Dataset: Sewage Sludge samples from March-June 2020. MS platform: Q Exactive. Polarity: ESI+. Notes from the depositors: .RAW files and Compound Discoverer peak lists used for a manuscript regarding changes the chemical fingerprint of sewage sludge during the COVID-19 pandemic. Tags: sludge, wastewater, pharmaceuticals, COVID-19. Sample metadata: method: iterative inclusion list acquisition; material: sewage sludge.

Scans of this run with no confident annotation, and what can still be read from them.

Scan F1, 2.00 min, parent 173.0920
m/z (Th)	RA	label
60.056	34
70.066	94	C4H8N+ (loss of C3H5NO3)
71.069	15
72.081	8	C4H10N+ (loss of C3H3NO3)
83.069	5
112.076	27	C6H10NO+ (loss of CH3NO2)
112.088	5
114.055	31	C5H8NO2+ (loss of C2H5NO)
115.059	100
116.071	62	C5H10NO2+ (loss of C2H3NO)
117.074	10
118.075	38
129.074	22
130.098	15
151.938	10
158.093	8
168.215	4
What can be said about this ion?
Likely formula C7H12N2O3 ([M+H]+, ion C7H13N2O3+). (p = 0.86).
Ranked candidates for C7H12N2O3 [M+H]+: Glycyl-L-proline, NCC(=O)N1CCCC1C(=O)O (0.42) | other (0.58)

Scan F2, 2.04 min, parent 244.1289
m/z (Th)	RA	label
70.066	17	C4H8N+ (loss of C6H10N2O4)
83.061	29	C4H7N2+ (loss of C6H11NO4)
84.045	33	C4H6NO+ (loss of C6H12N2O3)
116.071	62	C5H10NO2+ (loss of C5H8N2O2)
129.066	7	C5H9N2O2+ (loss of C5H9NO2)
181.097	11	C9H13N2O2+ (loss of CH5NO2)
209.092	9	C10H13N2O3+ (loss of H2O + NH3)
226.118	100	C10H16N3O3+ (loss of H2O)
227.102	81
Best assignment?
[M+H]+ of C10H17N3O4; a weak lead is glutaminylproline, NC(=O)CCC(N)C(=O)N1CCCC1C(=O)O or something close to it. (p = 0.61).
Ranked candidates for C10H17N3O4 [M+H]+: glutaminylproline, NC(=O)CCC(N)C(=O)N1CCCC1C(=O)O (0.61) | other (0.39)

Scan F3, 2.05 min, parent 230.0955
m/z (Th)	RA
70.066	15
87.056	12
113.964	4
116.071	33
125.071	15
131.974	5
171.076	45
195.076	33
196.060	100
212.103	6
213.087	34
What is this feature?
The ion is C9H16N3O2S+. This scan alone may not settle the call. Some main peaks are unassigned, so the spectrum may be mixed.
